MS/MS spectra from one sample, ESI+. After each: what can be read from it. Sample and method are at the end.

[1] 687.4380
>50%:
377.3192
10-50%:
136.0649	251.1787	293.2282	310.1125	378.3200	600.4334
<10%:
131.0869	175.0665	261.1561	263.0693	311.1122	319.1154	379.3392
Unknown. It comes off at 7.2 min.

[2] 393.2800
>50%:
268.1821 [C19H24O+•]	269.1884
10-50%:
211.1489 [C16H19+]	251.1768	253.1603 [C18H21O+]	254.8668	267.1727	377.3188
<10%:
159.1138	197.1360	224.1552	249.1636 [C19H21+]	309.2215 [C22H29O+]	335.2697
Ion formula probably C27H37O2+. It comes off at 8.5 min.
Structure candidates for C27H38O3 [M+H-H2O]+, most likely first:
  14% C=C1C(=CC=C2CCCC3(C)C2CCC3C(C)C=CC(=O)C2CC2)CC(O)CC1O
  10% C=C1C(O)CC(=CC=C2CCCC3(C)C2CCC3C(C)C(=O)C=CC=CC)CC1O
  76% something else

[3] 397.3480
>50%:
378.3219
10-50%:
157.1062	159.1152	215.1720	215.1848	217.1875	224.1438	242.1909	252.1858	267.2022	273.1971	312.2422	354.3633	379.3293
The ion is C28H45O+. This scan alone may not settle the call. It comes off at 7.2 min.

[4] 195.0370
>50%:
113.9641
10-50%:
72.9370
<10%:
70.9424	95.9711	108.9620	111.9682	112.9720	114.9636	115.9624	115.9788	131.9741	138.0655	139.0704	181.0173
Reads as inorganic or metal-containing ion. It comes off at 8.7 min.

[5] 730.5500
>50%:
184.0723 [C7H10N3O3+]
10-50%:
185.0756	730.5408
<10%:
86.0976	272.2552	276.2573	276.2770	277.2693	369.3070	531.4974	548.4778	548.4951	549.5131	550.5037
Tentatively the lipid SM 34:4;O3 (C39H73N2O7P, [M+NH4]+). It comes off at 7.8 min.

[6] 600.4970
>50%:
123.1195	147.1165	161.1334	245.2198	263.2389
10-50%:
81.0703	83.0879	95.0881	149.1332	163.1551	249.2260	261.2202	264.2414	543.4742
By mass alone: 163.1551 C6H19N4O+, 161.1334 C12H17+, 149.1332 C11H17+, 147.1165 C11H15+, 81.0703 C6H9+. It comes off at 7.9 min.

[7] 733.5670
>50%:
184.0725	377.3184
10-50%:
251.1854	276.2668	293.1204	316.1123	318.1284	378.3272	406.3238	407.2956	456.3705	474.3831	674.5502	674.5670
Unknown. It comes off at 8.2 min.

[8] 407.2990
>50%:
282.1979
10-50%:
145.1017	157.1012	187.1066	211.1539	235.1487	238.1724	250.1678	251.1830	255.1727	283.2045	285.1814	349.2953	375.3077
By mass alone: 157.1012 C12H13+, 145.1017 C11H13+. It comes off at 7.0 min.

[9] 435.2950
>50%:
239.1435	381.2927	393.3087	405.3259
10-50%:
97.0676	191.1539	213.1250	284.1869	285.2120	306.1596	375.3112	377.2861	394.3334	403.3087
Not annotated. It comes off at 6.9 min.

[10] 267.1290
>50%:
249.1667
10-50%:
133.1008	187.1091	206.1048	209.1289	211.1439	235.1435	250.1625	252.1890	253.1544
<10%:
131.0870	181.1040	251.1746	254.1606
Not annotated. It comes off at 6.9 min.

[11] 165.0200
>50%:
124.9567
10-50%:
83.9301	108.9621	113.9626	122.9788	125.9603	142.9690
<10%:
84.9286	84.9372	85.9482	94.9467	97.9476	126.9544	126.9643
Reads as inorganic or metal-containing ion. It comes off at 8.5 min.

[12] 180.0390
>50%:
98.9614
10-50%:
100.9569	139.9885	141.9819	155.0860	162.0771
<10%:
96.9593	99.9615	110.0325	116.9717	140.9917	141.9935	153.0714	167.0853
Reads as inorganic or metal-containing ion. It comes off at 6.9 min.

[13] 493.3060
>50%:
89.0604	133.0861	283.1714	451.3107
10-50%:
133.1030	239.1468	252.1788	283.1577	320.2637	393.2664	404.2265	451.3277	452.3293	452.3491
By mass alone: 133.0861 C6H13O3+, 89.0604 C4H9O2+. Commonly read as 133.0861 (polyethylene glycol unit), 89.0604 (polyethylene glycol unit), though other structures fit. It comes off at 6.9 min.

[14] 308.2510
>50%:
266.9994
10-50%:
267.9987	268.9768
Reads as siloxane background ion. It comes off at 8.3 min.

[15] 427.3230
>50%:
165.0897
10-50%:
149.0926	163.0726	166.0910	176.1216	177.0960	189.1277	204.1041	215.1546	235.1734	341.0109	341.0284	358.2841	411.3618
By mass alone: 149.0926 C5H13N2O3+. It comes off at 7.9 min.

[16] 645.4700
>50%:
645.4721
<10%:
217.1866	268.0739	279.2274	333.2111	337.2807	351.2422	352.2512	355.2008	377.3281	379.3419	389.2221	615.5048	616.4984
Unknown. It comes off at 7.7 min.

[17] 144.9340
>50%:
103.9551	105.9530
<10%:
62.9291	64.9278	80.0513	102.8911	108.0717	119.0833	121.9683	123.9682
Reads as inorganic or metal-containing ion. It comes off at 8.3 min.

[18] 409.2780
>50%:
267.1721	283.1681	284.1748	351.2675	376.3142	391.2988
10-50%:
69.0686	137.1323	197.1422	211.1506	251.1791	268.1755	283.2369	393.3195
By mass alone: 137.1323 C10H17+. It comes off at 6.9 min.

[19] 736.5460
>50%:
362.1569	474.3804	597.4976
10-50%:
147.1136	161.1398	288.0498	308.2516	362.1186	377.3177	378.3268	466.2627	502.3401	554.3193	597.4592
By mass alone: 161.1398 C6H17N4O+, 147.1136 C6H15N2O2+. It comes off at 7.6 min.

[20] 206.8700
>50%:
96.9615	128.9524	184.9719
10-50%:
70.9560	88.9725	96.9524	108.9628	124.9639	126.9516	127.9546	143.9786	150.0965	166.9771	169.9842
Reads as inorganic or metal-containing ion. It comes off at 8.7 min.

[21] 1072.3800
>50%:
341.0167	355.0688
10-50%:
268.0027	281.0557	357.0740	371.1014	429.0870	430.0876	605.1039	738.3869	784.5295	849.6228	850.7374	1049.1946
Reads as siloxane background ion. This scan alone may not settle the call. It comes off at 8.4 min.

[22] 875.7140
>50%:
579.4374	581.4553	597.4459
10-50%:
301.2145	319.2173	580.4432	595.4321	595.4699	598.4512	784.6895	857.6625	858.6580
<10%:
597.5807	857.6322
Ion formula probably C57H95O6+. It comes off at 8.4 min.

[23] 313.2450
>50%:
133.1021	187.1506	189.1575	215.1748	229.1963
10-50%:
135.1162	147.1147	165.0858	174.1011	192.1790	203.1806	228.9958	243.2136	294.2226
Unknown. It comes off at 7.7 min.

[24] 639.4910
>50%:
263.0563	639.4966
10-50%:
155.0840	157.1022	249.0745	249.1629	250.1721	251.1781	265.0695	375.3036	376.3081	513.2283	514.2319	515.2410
By mass alone: 157.1022 C12H13+. It comes off at 8.2 min.

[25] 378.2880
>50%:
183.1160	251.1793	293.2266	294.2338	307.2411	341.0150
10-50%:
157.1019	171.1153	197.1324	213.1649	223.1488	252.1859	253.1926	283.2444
By mass alone: 157.1019 C12H13+. It comes off at 8.5 min.

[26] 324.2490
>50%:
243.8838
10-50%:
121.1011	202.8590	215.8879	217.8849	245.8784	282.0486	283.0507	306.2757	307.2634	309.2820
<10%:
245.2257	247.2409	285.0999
By mass alone: 121.1011 C9H13+. It comes off at 8.3 min.

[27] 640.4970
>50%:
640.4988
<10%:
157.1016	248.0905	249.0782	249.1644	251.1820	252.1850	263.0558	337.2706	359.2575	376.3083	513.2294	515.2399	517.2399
By mass alone: 157.1016 C12H13+. It comes off at 7.9 min.

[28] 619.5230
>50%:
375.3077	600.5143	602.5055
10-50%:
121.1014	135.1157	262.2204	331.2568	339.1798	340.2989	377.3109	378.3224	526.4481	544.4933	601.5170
By mass alone: 121.1014 C9H13+. It comes off at 7.6 min.

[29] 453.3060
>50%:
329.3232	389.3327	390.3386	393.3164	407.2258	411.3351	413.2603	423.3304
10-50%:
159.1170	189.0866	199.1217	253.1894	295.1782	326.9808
By mass alone: 159.1170 C12H15+. It comes off at 7.7 min.

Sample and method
Organism or sample type: Lecanicillium psalliotae
MS platform: Xevo TQ MS
Sample: medium: brown rice; strain: H35
Project: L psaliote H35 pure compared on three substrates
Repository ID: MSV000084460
